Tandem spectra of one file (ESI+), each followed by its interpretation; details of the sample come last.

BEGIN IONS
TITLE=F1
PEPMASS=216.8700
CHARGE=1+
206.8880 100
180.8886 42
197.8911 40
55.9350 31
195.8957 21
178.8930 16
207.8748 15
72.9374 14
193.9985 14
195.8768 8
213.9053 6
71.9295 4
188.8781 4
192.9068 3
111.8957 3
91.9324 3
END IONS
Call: Likely inorganic or metal-containing ion. Estimated probability 0.80. Eluted at 736 s.

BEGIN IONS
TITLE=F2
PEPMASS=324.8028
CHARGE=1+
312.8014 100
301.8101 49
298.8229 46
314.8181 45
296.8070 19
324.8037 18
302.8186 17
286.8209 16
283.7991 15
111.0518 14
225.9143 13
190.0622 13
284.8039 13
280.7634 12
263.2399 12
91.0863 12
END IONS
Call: Likely inorganic or metal-containing ion. Estimated probability 0.80. Eluted at 737 s.

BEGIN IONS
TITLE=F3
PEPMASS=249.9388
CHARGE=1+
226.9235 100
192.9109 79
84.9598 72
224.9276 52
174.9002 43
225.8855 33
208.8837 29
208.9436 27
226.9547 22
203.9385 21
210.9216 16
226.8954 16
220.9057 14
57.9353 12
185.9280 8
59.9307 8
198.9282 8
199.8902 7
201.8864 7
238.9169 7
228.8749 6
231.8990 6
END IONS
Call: Likely inorganic or metal-containing ion. Estimated probability 0.80. Eluted at 738 s.

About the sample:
Sample origin: Mus musculus
Acquired on: Q Exactive
Preparation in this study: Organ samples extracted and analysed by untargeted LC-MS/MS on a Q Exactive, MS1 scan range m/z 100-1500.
Sex: female
Dataset: ABX 3D Mouse Plates 22-28
Accession: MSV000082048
